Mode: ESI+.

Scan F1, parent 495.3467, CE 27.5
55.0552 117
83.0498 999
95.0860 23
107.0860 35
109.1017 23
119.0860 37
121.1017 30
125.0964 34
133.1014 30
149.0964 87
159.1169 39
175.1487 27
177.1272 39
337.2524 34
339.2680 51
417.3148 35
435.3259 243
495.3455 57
Ion formula probably C32H47O4+.
Peak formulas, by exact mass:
  m/z 55.0552 C4H7+
  m/z 83.0498 C5H7O+
  m/z 149.0964 C10H13O+
  m/z 339.2680 C24H35O+
  m/z 435.3259 C30H43O2+ loss of C2H4O2
  m/z 495.3455 C32H47O4+ precursor

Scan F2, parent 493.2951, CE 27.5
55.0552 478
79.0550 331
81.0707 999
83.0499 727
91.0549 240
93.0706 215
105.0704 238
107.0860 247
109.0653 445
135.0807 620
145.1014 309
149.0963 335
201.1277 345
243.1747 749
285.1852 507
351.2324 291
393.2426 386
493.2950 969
Ion formula probably C31H41O5+.
Peak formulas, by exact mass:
  m/z 55.0552 C4H7+
  m/z 79.0550 C6H7+
  m/z 81.0707 C6H9+
  m/z 83.0499 C5H7O+
  m/z 91.0549 C7H7+
  m/z 93.0706 C7H9+
  m/z 105.0704 C8H9+
  m/z 107.0860 C8H11+
  m/z 109.0653 C7H9O+
  m/z 135.0807 C9H11O+
  m/z 145.1014 C11H13+
  m/z 149.0963 C10H13O+
  m/z 201.1277 C14H17O+
  m/z 243.1747 C17H23O+
  m/z 285.1852 C19H25O2+
  m/z 351.2324 C24H31O2+
  m/z 393.2426 C26H33O3+
  m/z 493.2950 C31H41O5+ precursor

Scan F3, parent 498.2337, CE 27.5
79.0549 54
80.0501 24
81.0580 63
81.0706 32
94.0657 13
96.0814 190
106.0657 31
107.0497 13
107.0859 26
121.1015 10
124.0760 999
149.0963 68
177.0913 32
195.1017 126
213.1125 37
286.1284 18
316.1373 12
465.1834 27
Candidate ion formulas, none certain: C24H36NO10+ (96% of fragment height). Under C24H36NO10+: fragments: 195.1017 C11H15O3+, 149.0963 C10H13O+, 79.0549 C6H7+. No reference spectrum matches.

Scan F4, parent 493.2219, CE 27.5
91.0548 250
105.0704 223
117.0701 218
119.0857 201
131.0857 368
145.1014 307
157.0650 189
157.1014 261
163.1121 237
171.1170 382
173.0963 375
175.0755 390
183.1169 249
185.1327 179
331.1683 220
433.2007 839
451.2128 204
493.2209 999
Ion formula probably C29H33O7+.
Peak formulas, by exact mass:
  m/z 91.0548 C7H7+
  m/z 105.0704 C8H9+
  m/z 117.0701 C9H9+
  m/z 119.0857 C9H11+
  m/z 131.0857 C10H11+
  m/z 145.1014 C11H13+
  m/z 157.0650 C11H9O+
  m/z 157.1014 C12H13+
  m/z 163.1121 C11H15O+
  m/z 171.1170 C13H15+
  m/z 173.0963 C12H13O+
  m/z 175.0755 C11H11O2+
  m/z 183.1169 C14H15+
  m/z 185.1327 C14H17+
  m/z 433.2007 C27H29O5+ loss of C2H4O2
  m/z 451.2128 C27H31O6+ loss of C2H2O
  m/z 493.2209 C29H33O7+ precursor

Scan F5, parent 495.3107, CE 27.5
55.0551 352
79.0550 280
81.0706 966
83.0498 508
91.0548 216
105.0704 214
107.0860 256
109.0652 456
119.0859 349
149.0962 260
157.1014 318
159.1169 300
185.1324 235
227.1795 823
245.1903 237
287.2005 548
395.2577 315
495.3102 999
Ion formula probably C31H43O5+.
Peak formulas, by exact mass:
  m/z 55.0551 C4H7+
  m/z 79.0550 C6H7+
  m/z 81.0706 C6H9+
  m/z 83.0498 C5H7O+
  m/z 91.0548 C7H7+
  m/z 105.0704 C8H9+
  m/z 107.0860 C8H11+
  m/z 109.0652 C7H9O+
  m/z 119.0859 C9H11+
  m/z 149.0962 C10H13O+
  m/z 157.1014 C12H13+
  m/z 159.1169 C12H15+
  m/z 185.1324 C14H17+
  m/z 227.1795 C17H23+
  m/z 245.1903 C17H25O+
  m/z 287.2005 C19H27O2+
  m/z 495.3102 C31H43O5+ precursor

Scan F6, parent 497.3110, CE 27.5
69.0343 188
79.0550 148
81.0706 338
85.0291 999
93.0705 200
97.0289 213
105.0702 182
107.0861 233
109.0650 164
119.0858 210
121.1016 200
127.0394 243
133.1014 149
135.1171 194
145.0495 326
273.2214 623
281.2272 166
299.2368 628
Ion C27H45O8+, likely [M+H]+ of C27H44O8; structure open. Likely class: Steroids and steroid derivatives.
Peak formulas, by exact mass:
  m/z 69.0343 C4H5O+
  m/z 79.0550 C6H7+
  m/z 81.0706 C6H9+
  m/z 85.0291 C4H5O2+
  m/z 93.0705 C7H9+
  m/z 97.0289 C5H5O2+
  m/z 105.0702 C8H9+
  m/z 107.0861 C8H11+
  m/z 109.0650 C7H9O+
  m/z 119.0858 C9H11+
  m/z 121.1016 C9H13+
  m/z 127.0394 C6H7O3+
  m/z 133.1014 C10H13+
  m/z 135.1171 C10H15+
  m/z 145.0495 C6H9O4+
  m/z 273.2214 C19H29O+
  m/z 299.2368 C21H31O+

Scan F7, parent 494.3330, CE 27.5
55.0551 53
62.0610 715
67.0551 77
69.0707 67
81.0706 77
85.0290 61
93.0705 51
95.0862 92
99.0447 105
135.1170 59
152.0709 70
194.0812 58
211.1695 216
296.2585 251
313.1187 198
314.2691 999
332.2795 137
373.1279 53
Ion formula probably C24H48NO9+.
Peak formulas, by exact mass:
  m/z 55.0551 C4H7+
  m/z 62.0610 C2H8NO+
  m/z 67.0551 C5H7+
  m/z 69.0707 C5H9+
  m/z 81.0706 C6H9+
  m/z 85.0290 C4H5O2+
  m/z 93.0705 C7H9+
  m/z 95.0862 C7H11+
  m/z 99.0447 C5H7O2+
  m/z 135.1170 C10H15+
  m/z 152.0709 C8H10NO2+
  m/z 194.0812 C10H12NO3+
  m/z 211.1695 C13H23O2+
  m/z 296.2585 C18H34NO2+
  m/z 314.2691 C18H36NO3+
  m/z 332.2795 C18H38NO4+

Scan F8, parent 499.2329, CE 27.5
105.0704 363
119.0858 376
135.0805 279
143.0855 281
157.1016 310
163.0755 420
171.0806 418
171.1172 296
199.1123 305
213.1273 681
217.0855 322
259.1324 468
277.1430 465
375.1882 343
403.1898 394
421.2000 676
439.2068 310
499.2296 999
Small ions: 171.1172 C13H15+, 157.1016 C12H13+, 143.0855 C11H11+, 135.0805 C9H11O+, 119.0858 C9H11+, 105.0704 C8H9+. No formula scored well. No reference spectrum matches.

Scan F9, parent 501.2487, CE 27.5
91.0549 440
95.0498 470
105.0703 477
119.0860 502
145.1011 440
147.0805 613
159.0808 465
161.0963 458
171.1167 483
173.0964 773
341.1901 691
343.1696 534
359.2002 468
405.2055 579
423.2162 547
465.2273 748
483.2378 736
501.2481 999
Ion C28H37O8+, likely [M+H]+ of C28H36O8; structure open.
Peak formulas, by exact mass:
  m/z 91.0549 C7H7+
  m/z 95.0498 C6H7O+
  m/z 105.0703 C8H9+
  m/z 119.0860 C9H11+
  m/z 145.1011 C11H13+
  m/z 147.0805 C10H11O+
  m/z 159.0808 C11H11O+
  m/z 161.0963 C11H13O+
  m/z 171.1167 C13H15+
  m/z 173.0964 C12H13O+
  m/z 341.1901 C25H25O+
  m/z 465.2273 C28H33O6+ loss of 2 H2O
  m/z 483.2378 C28H35O7+ loss of H2O
  m/z 501.2481 C28H37O8+ precursor

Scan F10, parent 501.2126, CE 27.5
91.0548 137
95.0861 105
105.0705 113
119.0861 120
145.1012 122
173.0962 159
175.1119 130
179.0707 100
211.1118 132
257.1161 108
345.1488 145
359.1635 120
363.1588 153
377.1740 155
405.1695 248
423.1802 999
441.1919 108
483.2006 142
Ion C27H33O9+, likely [M+H]+ of C27H32O9; structure open.
Peak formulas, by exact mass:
  m/z 91.0548 C7H7+
  m/z 95.0861 C7H11+
  m/z 105.0705 C8H9+
  m/z 119.0861 C9H11+
  m/z 145.1012 C11H13+
  m/z 173.0962 C12H13O+
  m/z 175.1119 C12H15O+
  m/z 179.0707 C10H11O3+
  m/z 211.1118 C15H15O+
  m/z 405.1695 C25H25O5+ loss of C2H8O4
  m/z 423.1802 C25H27O6+ loss of C2H6O3
  m/z 441.1919 C25H29O7+ loss of C2H4O2

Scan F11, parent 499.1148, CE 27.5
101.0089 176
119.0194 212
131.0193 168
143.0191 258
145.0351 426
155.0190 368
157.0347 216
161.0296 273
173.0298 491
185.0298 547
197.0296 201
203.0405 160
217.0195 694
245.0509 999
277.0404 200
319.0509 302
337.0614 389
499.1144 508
Candidate ion formulas, none certain: C22H24N2NaO8S+ (96% of fragment height). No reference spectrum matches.

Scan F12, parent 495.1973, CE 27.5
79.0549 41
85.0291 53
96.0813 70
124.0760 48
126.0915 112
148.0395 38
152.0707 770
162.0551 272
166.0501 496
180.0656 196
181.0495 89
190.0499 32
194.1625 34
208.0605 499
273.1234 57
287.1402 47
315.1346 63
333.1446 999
Losses from the precursor: C6H10O5 to 333.1446. Candidate ion formulas, none certain: C23H31N2O10+ (95% of fragment height). Under C23H31N2O10+: fragment formulas: 333.1446 C17H21N2O5+, 315.1346 C17H19N2O4+, 287.1402 C16H19N2O3+, 273.1234 C15H17N2O3+, 208.0605 C10H10NO4+, 181.0495 C9H9O4+, 180.0656 C9H10NO3+, 166.0501 C8H8NO3+, 162.0551 C9H8NO2+, 152.0707 C8H10NO2+, 126.0915 C7H12NO+, 124.0760 C7H10NO+, 96.0813 C6H10N+, 85.0291 C4H5O2+, 79.0549 C6H7+. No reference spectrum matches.

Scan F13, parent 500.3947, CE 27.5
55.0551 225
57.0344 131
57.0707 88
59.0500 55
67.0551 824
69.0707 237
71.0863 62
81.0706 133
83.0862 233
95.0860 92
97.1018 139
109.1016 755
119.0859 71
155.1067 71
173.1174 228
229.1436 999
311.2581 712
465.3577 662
Ion C28H54NO6+, likely [M+NH4]+ of C28H50O6; structure open. Likely class: Glycerolipids.
Peak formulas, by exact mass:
  m/z 55.0551 C4H7+
  m/z 57.0344 C3H5O+
  m/z 57.0707 C4H9+
  m/z 59.0500 C3H7O+
  m/z 67.0551 C5H7+
  m/z 69.0707 C5H9+
  m/z 71.0863 C5H11+
  m/z 81.0706 C6H9+
  m/z 83.0862 C6H11+
  m/z 95.0860 C7H11+
  m/z 97.1018 C7H13+
  m/z 109.1016 C8H13+
  m/z 119.0859 C9H11+
  m/z 155.1067 C9H15O2+
  m/z 173.1174 C9H17O3+
  m/z 229.1436 C12H21O4+
  m/z 311.2581 C19H35O3+
  m/z 465.3577 C28H49O5+ loss of H2O + NH3

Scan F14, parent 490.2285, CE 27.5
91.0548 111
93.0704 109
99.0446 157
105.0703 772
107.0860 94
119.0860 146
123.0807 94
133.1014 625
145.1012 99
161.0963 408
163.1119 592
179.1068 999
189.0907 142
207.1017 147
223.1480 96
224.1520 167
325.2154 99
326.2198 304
Ion formula probably C22H36NO11+.
Peak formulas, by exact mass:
  m/z 91.0548 C7H7+
  m/z 93.0704 C7H9+
  m/z 99.0446 C5H7O2+
  m/z 105.0703 C8H9+
  m/z 107.0860 C8H11+
  m/z 119.0860 C9H11+
  m/z 123.0807 C8H11O+
  m/z 133.1014 C10H13+
  m/z 145.1012 C11H13+
  m/z 161.0963 C11H13O+
  m/z 163.1119 C11H15O+
  m/z 179.1068 C11H15O2+
  m/z 189.0907 C12H13O2+
  m/z 207.1017 C12H15O3+
  m/z 223.1480 C17H19+

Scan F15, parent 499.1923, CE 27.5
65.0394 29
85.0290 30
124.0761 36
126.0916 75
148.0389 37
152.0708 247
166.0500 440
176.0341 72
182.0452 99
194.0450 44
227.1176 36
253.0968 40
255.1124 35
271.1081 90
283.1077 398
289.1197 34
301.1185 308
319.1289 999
Ion C22H31N2O11+, likely [M+H]+ of C22H30N2O11; structure open.
Peak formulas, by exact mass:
  m/z 126.0916 C7H12NO+
  m/z 152.0708 C8H10NO2+
  m/z 166.0500 C8H8NO3+
  m/z 176.0341 C9H6NO3+
  m/z 182.0452 C8H8NO4+
  m/z 194.0450 C9H8NO4+
  m/z 271.1081 C15H15N2O3+
  m/z 301.1185 C16H17N2O4+
  m/z 319.1289 C16H19N2O5+

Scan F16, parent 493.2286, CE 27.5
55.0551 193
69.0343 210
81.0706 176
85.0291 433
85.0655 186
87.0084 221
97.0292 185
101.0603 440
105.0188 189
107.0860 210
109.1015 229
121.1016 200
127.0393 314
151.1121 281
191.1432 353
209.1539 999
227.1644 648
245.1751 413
Ion formula probably C22H37O12+.
Peak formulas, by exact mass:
  m/z 55.0551 C4H7+
  m/z 69.0343 C4H5O+
  m/z 81.0706 C6H9+
  m/z 85.0291 C4H5O2+
  m/z 85.0655 C5H9O+
  m/z 87.0084 C3H3O3+
  m/z 97.0292 C5H5O2+
  m/z 101.0603 C5H9O2+
  m/z 105.0188 C3H5O4+
  m/z 107.0860 C8H11+
  m/z 109.1015 C8H13+
  m/z 121.1016 C9H13+
  m/z 127.0393 C6H7O3+
  m/z 151.1121 C10H15O+
  m/z 191.1432 C13H19O+
  m/z 209.1539 C13H21O2+
  m/z 227.1644 C13H23O3+
  m/z 245.1751 C13H25O4+

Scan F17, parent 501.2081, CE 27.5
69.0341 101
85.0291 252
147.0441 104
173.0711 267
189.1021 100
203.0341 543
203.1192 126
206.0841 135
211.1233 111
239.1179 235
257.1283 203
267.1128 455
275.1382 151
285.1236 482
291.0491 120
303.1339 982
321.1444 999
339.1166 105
Probably not a sample metabolite as such: calcium adduct ion, CaC16H37N4O11+.

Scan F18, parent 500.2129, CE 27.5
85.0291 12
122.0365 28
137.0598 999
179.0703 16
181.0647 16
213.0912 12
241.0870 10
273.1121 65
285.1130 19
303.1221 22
[M+NH4]+ of C23H30O11; a weak lead is COc1cc(C(CO)C(O)c2ccc(OC3OC(CO)C(O)C(O)C3O)c(OC)c2)ccc1O or something close to it.
Candidates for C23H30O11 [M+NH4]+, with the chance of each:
  Hovetrichoside A, COc1cc(C(CO)C(OC2OC(CO)C(O)C(O)C2O)c2ccc(O)c(OC)c2)ccc1O, p=12%
  COc1cc(C(CO)C(O)c2ccc(OC3OC(CO)C(O)C(O)C3O)c(OC)c2)ccc1O, p=11%
  none of these, p=77%
Peak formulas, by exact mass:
  m/z 137.0598 C8H9O2+
  m/z 273.1121 C16H17O4+

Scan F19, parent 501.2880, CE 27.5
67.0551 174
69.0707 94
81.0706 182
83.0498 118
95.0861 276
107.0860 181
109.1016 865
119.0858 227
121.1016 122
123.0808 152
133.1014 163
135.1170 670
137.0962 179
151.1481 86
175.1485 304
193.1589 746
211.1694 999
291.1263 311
Small ions: 151.1481 C11H19+, 137.0962 C9H13O+, 135.1170 C10H15+, 133.1014 C10H13+, 123.0808 C8H11O+, 121.1016 C9H13+, 119.0858 C9H11+, 109.1016 C8H13+, 107.0860 C8H11+, 95.0861 C7H11+, 83.0498 C5H7O+, 81.0706 C6H9+. Candidate ion formulas, none certain: C26H45O7S+ (90% of fragment height). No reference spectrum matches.

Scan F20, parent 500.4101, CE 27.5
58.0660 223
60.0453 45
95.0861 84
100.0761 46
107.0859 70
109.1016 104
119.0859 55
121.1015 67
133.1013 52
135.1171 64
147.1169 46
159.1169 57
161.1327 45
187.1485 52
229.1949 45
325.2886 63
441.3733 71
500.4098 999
Ion C32H54NO3+, likely [M+H]+ of C32H53NO3; structure open. Likely class: Prenol lipids.
Peak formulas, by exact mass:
  m/z 58.0660 C3H8N+
  m/z 60.0453 C2H6NO+
  m/z 95.0861 C7H11+
  m/z 100.0761 C5H10NO+
  m/z 107.0859 C8H11+
  m/z 109.1016 C8H13+
  m/z 119.0859 C9H11+
  m/z 121.1015 C9H13+
  m/z 133.1013 C10H13+
  m/z 135.1171 C10H15+
  m/z 147.1169 C11H15+
  m/z 159.1169 C12H15+
  m/z 161.1327 C12H17+
  m/z 187.1485 C14H19+
  m/z 229.1949 C17H25+
  m/z 441.3733 C30H49O2+ loss of C2H5NO
  m/z 500.4098 C32H54NO3+ precursor

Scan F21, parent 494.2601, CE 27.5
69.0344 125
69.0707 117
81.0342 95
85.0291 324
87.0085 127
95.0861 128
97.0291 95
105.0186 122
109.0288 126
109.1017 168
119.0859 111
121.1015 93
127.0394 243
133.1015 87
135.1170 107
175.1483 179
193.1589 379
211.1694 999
Ion C22H40NO11+, likely [M+NH4]+ of C22H36O11; structure open.
Peak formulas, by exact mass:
  m/z 69.0344 C4H5O+
  m/z 69.0707 C5H9+
  m/z 81.0342 C5H5O+
  m/z 85.0291 C4H5O2+
  m/z 87.0085 C3H3O3+
  m/z 95.0861 C7H11+
  m/z 97.0291 C5H5O2+
  m/z 105.0186 C3H5O4+
  m/z 109.0288 C6H5O2+
  m/z 109.1017 C8H13+
  m/z 119.0859 C9H11+
  m/z 121.1015 C9H13+
  m/z 127.0394 C6H7O3+
  m/z 133.1015 C10H13+
  m/z 135.1170 C10H15+
  m/z 175.1483 C13H19+
  m/z 193.1589 C13H21O+
  m/z 211.1694 C13H23O2+

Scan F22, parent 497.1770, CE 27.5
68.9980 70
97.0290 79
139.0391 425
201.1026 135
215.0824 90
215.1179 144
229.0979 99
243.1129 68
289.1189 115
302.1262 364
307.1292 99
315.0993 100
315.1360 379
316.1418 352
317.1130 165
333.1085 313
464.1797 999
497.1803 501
Small ions: 139.0391 C7H7O3+, 97.0290 C5H5O2+. No formula scored well. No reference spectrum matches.

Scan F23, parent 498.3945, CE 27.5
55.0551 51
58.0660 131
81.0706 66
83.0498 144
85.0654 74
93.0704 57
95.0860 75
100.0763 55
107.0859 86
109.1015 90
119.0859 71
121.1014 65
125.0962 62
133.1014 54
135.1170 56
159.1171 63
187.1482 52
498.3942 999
Ion C32H52NO3+, likely [M+H]+ of C32H51NO3; structure open.
Peak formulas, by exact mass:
  m/z 55.0551 C4H7+
  m/z 58.0660 C3H8N+
  m/z 81.0706 C6H9+
  m/z 83.0498 C5H7O+
  m/z 85.0654 C5H9O+
  m/z 93.0704 C7H9+
  m/z 95.0860 C7H11+
  m/z 100.0763 C5H10NO+
  m/z 107.0859 C8H11+
  m/z 109.1015 C8H13+
  m/z 119.0859 C9H11+
  m/z 121.1014 C9H13+
  m/z 125.0962 C8H13O+
  m/z 133.1014 C10H13+
  m/z 135.1170 C10H15+
  m/z 159.1171 C12H15+
  m/z 187.1482 C14H19+
  m/z 498.3942 C32H52NO3+ precursor

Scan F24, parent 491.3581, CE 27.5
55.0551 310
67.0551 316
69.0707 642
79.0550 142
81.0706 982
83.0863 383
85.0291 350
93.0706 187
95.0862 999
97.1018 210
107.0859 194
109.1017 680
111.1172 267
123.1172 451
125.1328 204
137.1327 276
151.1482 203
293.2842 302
Candidate ion formulas, none certain: C26H51O8+ (80% of fragment height). Top candidate: [M+H]+ of C26H50O8. Under C26H51O8+: fragment formulas: 293.2842 C20H37O+, 151.1482 C11H19+, 137.1327 C10H17+, 125.1328 C9H17+, 123.1172 C9H15+, 111.1172 C8H15+, 109.1017 C8H13+, 107.0859 C8H11+, 97.1018 C7H13+, 95.0862 C7H11+, 93.0706 C7H9+, 85.0291 C4H5O2+, 83.0863 C6H11+, 81.0706 C6H9+, 79.0550 C6H7+, 69.0707 C5H9+, 67.0551 C5H7+, 55.0551 C4H7+. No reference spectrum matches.

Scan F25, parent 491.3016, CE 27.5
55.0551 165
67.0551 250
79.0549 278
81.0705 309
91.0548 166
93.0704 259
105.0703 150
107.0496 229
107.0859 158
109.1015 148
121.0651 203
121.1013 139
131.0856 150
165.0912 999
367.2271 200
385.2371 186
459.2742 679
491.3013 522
Ion formula probably C28H43O7+.
Peak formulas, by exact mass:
  m/z 55.0551 C4H7+
  m/z 67.0551 C5H7+
  m/z 79.0549 C6H7+
  m/z 81.0705 C6H9+
  m/z 91.0548 C7H7+
  m/z 93.0704 C7H9+
  m/z 105.0703 C8H9+
  m/z 107.0496 C7H7O+
  m/z 107.0859 C8H11+
  m/z 109.1015 C8H13+
  m/z 121.0651 C8H9O+
  m/z 121.1013 C9H13+
  m/z 131.0856 C10H11+
  m/z 165.0912 C10H13O2+
  m/z 385.2371 C24H33O4+
  m/z 459.2742 C27H39O6+ loss of CH4O
  m/z 491.3013 C28H43O7+ precursor

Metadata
Study organism: Melia azedarach
MS platform: Q Exactive
Dataset: Reference metabolome of Melia azedarach, several tissues, redundant spectra removed
